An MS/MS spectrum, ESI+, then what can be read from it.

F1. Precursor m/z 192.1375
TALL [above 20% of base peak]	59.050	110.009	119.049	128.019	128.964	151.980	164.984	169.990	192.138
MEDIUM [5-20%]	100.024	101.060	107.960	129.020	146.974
Ion formula C12H18NO+; adduct and structure open. This scan alone may not settle the call. Some main peaks are unassigned, so the spectrum may be mixed. RT = 14.3 min

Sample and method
Organisms in the study include: Bacteria, Fungi
Instrument: Q Exactive Plus
Preparation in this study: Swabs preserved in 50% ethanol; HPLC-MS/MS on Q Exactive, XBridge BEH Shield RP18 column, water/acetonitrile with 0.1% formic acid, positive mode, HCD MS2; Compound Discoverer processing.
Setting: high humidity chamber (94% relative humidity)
Material: building material coupon swab
Study: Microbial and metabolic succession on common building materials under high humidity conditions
